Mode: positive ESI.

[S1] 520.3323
133.0581 -> 6
133.0826 -> 19
177.1140 -> 14 C8H17O4+
189.0262 -> 4
239.1552 -> 5
249.9872 -> 5
261.1010 -> 5
279.1131 -> 4
281.1385 -> 17 C15H21O5+
282.1200 -> 4 C10H20NO8+
309.1416 -> 5
315.0797 -> 5
503.3055 -> 83 C22H47O12+ (NH3 lost)
504.3075 -> 19
505.2103 -> 5
505.3185 -> 8
507.5450 -> 4
520.3288 -> 100 C22H50NO12+ precursor
ID: Likely undecaethylene glycol, OCCOCCOCCOCCOCCOCCOCCOCCOCCOCCOCCO (C22H46O12, [M+NH4]+). This scan alone may not settle the call. Elutes at 167 s.
Structure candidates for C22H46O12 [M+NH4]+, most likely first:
undecaethylene glycol, OCCOCCOCCOCCOCCOCCOCCOCCOCCOCCOCCO, p=79%
other, p=21%

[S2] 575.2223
233.0708 -> 14
235.1293 -> 4
261.1087 -> 33 C13H18NaO4+
287.0397 -> 10
287.0645 -> 5
317.1203 -> 4
325.2011 -> 4
335.2151 -> 3
337.1032 -> 84 C18H18NaO5+
338.0994 -> 11
365.1330 -> 100 C20H22NaO5+
366.1387 -> 22
417.1569 -> 5
513.1639 -> 4
513.2855 -> 4
529.2012 -> 4
558.2261 -> 4
573.1957 -> 5
ID: C31H36NaO9+; most likely C31H36O9 as [M+Na]+. No structure assigned. Elutes at 163 s.

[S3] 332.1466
106.0364 -> 9
149.0582 -> 100 C9H9O2+ (C9H13NO3 lost)
150.0632 -> 14
173.0328 -> 7
180.0856 -> 6 C6H14NO5+ (C12H8 lost)
182.0638 -> 6
189.1018 -> 8
211.0771 -> 13 C14H11O2+ (C4H11NO3 lost)
231.1182 -> 6
249.0446 -> 6
250.0918 -> 6
253.0857 -> 6 C16H13O3+ (C2H9NO2 lost)
257.0188 -> 6
262.0839 -> 7
266.0787 -> 6 C16H12NO3+ (C2H10O2 lost)
273.1140 -> 5 C16H17O4+ (C2H5NO lost)
277.1228 -> 5
295.1267 -> 10
ID: Tentative composition C18H22NO5+. This scan alone may not settle the call. Elutes at 167 s.

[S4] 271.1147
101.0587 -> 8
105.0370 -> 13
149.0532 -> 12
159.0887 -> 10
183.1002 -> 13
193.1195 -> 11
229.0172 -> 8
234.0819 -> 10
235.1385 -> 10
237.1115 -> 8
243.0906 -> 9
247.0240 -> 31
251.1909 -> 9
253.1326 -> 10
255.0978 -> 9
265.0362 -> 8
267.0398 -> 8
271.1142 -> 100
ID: Composition C11H20NaO6+; not identified further. Another ion of the same compound would help confirm this. Elutes at 158 s.

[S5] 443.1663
149.1356 -> 5
167.0291 -> 6
191.1145 -> 7
193.0977 -> 7
228.8917 -> 6
233.0778 -> 100 C11H14NaO4+
234.0630 -> 16
234.0822 -> 12
235.0045 -> 5
255.0386 -> 5
265.1351 -> 17
275.0349 -> 5
302.1166 -> 7
312.1557 -> 6
323.1404 -> 6
362.1173 -> 6
398.2268 -> 7
428.2599 -> 5
ID: Tentative composition C22H28NaO8+. This scan alone may not settle the call. Elutes at 152 s.

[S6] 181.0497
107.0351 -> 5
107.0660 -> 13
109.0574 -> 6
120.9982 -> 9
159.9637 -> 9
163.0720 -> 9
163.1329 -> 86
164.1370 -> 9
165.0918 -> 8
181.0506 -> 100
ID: Tentative composition C9H9O4+. This scan alone may not settle the call. Elutes at 174 s.

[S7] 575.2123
83.0555 -> 2
233.0572 -> 4 C14H10NaO2+
233.0806 -> 4
234.0822 -> 2
249.1154 -> 3
261.1080 -> 21 C13H18NaO4+
262.1119 -> 3
337.1013 -> 55 C18H18NaO5+
338.1088 -> 9
351.0834 -> 2
365.1336 -> 57 C20H22NaO5+
366.1401 -> 10
367.1393 -> 2
389.0873 -> 2
572.1996 -> 2
572.3257 -> 4
573.3326 -> 2
575.2090 -> 100 C27H36NaO12+ precursor
ID: Tentative composition C27H36NaO12+. This scan alone may not settle the call. Elutes at 172 s.

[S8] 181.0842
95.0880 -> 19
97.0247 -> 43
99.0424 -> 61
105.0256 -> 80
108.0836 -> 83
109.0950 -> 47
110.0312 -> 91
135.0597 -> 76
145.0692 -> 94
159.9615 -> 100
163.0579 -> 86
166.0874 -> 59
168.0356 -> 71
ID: Tentative composition C10H13O3+. This scan alone may not settle the call. Much of the strong signal is not assigned to this ion. Elutes at 170 s.

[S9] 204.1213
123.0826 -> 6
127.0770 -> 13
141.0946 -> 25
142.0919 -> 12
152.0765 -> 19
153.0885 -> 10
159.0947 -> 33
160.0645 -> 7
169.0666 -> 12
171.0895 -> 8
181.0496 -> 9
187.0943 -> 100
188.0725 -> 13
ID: Composition C9H18NO4+; not identified further. This scan alone may not settle the call. Elutes at 145 s.

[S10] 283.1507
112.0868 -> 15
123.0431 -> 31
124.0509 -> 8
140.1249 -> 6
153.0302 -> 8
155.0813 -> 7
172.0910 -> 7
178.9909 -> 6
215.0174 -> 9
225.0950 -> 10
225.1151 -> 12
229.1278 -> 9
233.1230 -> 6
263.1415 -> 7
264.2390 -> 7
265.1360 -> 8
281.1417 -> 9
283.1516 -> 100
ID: Tentative composition C15H23O5+. This scan alone may not settle the call. Elutes at 172 s.

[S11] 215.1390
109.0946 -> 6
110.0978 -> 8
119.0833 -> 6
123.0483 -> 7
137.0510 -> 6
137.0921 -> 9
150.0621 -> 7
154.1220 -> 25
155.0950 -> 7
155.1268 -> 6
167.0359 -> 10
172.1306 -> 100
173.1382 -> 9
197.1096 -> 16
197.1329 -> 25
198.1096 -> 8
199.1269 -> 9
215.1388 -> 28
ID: Composition C10H19N2O3+; not identified further. This scan alone may not settle the call. Much of the strong signal is not assigned to this ion. Elutes at 155 s.

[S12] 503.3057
89.0610 -> 23 C4H9O2+
133.0888 -> 42
134.0852 -> 6
177.1123 -> 47 C8H17O4+
221.1369 -> 16 C10H21O5+
239.1459 -> 5 C17H19O+
249.0668 -> 5
261.1119 -> 5 C15H17O4+
265.1607 -> 7 C19H21O+
267.1597 -> 7 C15H23O4+
283.1725 -> 9 C12H27O7+
309.1869 -> 8
327.2035 -> 6 C14H31O8+ (C8H16O4 lost)
353.2078 -> 10
415.2531 -> 9 C18H39O10+ (C4H8O2 lost)
459.2611 -> 5
485.3119 -> 6
503.3031 -> 100 C22H47O12+ precursor
ID: Likely undecaethylene glycol, OCCOCCOCCOCCOCCOCCOCCOCCOCCOCCOCCO (C22H46O12, [M+H]+). Class: Organooxygen compounds. Elutes at 167 s.
Structure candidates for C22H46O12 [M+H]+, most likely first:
undecaethylene glycol, OCCOCCOCCOCCOCCOCCOCCOCCOCCOCCOCCO, p=85%
other, p=15%

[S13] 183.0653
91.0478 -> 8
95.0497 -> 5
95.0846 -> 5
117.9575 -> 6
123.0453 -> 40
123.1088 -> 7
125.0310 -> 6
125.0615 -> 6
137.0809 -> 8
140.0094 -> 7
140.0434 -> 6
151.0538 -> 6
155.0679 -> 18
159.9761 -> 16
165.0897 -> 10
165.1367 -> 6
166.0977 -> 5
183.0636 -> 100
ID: C9H11O4+; most likely C9H10O4 as [M+H]+. No structure assigned. Elutes at 159 s.

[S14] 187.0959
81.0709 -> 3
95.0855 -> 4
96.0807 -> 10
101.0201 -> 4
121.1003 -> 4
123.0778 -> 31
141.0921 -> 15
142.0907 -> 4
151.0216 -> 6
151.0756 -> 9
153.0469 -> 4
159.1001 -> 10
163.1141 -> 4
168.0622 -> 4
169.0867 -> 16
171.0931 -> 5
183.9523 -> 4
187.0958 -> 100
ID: C9H15O4+; most likely C9H14O4 as [M+H]+. No structure assigned. Elutes at 145 s.

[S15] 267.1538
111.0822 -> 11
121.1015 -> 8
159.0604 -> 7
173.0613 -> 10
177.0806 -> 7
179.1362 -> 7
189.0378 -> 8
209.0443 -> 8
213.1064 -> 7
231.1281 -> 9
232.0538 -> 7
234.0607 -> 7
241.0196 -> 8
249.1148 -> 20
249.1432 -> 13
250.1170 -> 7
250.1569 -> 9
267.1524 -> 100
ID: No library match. No formula scored well. Precursor loses H2O to 249.1432. Small ions: 111.0822 C7H11O+. Elutes at 157 s.

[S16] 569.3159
97.0300 -> 2 C5H5O2+
123.0474 -> 2
162.0639 -> 2
181.0501 -> 2 C9H9O4+
231.0976 -> 2
249.1117 -> 11
250.1067 -> 2
251.1380 -> 3
253.1118 -> 2
261.1042 -> 2
267.1117 -> 7
303.1158 -> 2
307.1088 -> 2
324.1169 -> 2
337.1059 -> 4
365.1437 -> 3 C13H26NaO10+
492.9730 -> 2
569.3129 -> 100 C24H50NaO13+ precursor
ID: [M+Na]+ of C24H50O13; best candidate, uncertain: dodecaethylene glycol, OCCOCCOCCOCCOCCOCCOCCOCCOCCOCCOCCOCCO. Another ion of the same compound would help confirm this. Elutes at 174 s.

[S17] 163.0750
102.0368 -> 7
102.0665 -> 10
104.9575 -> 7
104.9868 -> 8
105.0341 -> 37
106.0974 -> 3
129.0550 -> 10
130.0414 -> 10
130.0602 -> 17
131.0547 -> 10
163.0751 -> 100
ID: Tentative composition C10H11O2+. This scan alone may not settle the call. Elutes at 164 s.

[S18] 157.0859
83.0849 -> 73 C6H11+ (C2H2O3 lost)
84.0876 -> 4
87.0605 -> 3
87.0833 -> 3
93.0690 -> 3
95.0916 -> 5
111.0808 -> 100 C7H11O+ (CH2O2 lost)
112.0781 -> 7
114.9627 -> 4
121.0470 -> 3
121.0630 -> 4
129.0510 -> 4
129.0914 -> 20 C7H13O2+ (CO lost)
139.0153 -> 3
139.0763 -> 18 C8H11O2+ (H2O lost)
140.0755 -> 5
157.0842 -> 28 C8H13O3+ precursor
ID: C8H13O3+; most likely C8H12O3 as [M+H]+. No structure assigned. Elutes at 158 s.
Structure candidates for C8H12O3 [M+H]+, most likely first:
3,3,5-trimethyloxane-2,6-dione, CC1CC(C)(C)C(=O)OC1=O, p=11%
other, p=89%

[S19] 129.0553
101.0305 -> 12
101.0609 -> 100 C5H9O2+ (CO lost)
103.8839 -> 5
116.0030 -> 6
127.0381 -> 10
129.0538 -> 55 C6H9O3+ precursor
ID: Tentative composition C6H9O3+. This scan alone may not settle the call. Elutes at 166 s.
Structure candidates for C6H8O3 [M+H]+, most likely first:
Furaneol, CC1=C(O)C(=O)C(C)O1, p=12%
5-hydroxy-3,4-dimethyl-3H-furan-2-one, CC1=C(O)OC(=O)C1C, p=5%
3-ethenyl-1,4-dioxan-2-one, C=CC1OCCOC1=O, p=4%
3-oxopent-1-enyl formate, CCC(=O)C=COC=O, p=3%
other, p=76%

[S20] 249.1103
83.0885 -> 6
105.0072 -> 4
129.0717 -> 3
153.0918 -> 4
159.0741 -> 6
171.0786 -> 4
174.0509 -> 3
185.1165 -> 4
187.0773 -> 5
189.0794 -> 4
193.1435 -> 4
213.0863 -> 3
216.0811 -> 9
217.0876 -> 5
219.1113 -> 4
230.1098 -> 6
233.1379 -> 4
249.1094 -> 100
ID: Composition C14H17O4+; not identified further. This scan alone may not settle the call. Elutes at 173 s.

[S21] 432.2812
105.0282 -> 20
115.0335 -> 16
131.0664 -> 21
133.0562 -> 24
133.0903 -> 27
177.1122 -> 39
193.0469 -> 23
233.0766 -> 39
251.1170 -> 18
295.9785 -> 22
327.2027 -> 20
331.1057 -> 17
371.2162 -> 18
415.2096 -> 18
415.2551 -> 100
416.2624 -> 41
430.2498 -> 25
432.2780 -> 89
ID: Tentative composition C18H42NO10+. Another ion of the same compound would help confirm this. Elutes at 156 s.

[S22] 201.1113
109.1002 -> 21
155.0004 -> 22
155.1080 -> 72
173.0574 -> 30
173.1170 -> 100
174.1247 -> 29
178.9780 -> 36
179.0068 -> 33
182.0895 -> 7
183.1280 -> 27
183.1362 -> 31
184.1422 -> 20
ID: C10H17O4+; most likely C10H16O4 as [M+H]+. No structure assigned. Elutes at 171 s.

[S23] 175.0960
83.0874 -> 2
96.0523 -> 2
105.0261 -> 1
111.0792 -> 3 C7H11O+ (CH2O2 + H2O lost)
112.0809 -> 2
121.0633 -> 2 C8H9O+ (3 H2O lost)
129.0878 -> 2
133.1057 -> 1
157.0863 -> 22 C8H13O3+ (H2O lost)
158.0794 -> 1
175.0972 -> 100 C8H15O4+ precursor
ID: C8H15O4+; most likely C8H14O4 as [M+H]+. No structure assigned. This scan alone may not settle the call. Elutes at 158 s.
Structure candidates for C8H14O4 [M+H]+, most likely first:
Suberic acid, O=C(O)CCCCCCC(=O)O, p=14%
other, p=86%

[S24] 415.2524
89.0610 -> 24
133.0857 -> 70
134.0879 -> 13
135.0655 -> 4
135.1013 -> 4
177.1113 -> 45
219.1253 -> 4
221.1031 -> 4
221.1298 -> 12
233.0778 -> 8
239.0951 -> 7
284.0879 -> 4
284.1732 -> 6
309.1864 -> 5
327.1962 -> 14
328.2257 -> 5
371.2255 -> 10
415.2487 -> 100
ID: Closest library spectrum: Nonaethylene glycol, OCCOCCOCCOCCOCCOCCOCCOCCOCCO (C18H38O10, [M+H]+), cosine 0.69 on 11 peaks; too weak to name it. No formula scored well. Small ions: 135.1013 C6H15O3+, 89.0610 C4H9O2+. Often a marker: 89.0610 (polyethylene glycol unit); isomers are possible. Elutes at 154 s.

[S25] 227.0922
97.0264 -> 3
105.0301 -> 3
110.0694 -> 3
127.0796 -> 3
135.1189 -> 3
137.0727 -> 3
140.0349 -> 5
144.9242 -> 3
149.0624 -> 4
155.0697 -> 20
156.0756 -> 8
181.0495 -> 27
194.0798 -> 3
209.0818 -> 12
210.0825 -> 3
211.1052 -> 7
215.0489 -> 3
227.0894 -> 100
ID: Composition C11H15O5+; not identified further. This scan alone may not settle the call. Elutes at 143 s.

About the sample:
Organism or sample type: Homo sapiens
Instrument: maXis
Sample metadata: method: reverse phase C18, positive ESI, maXis II; clinical group: deceased; material: skin swab; treatment: decomposition of donor body outdoors; extract: 80% methanol
Project: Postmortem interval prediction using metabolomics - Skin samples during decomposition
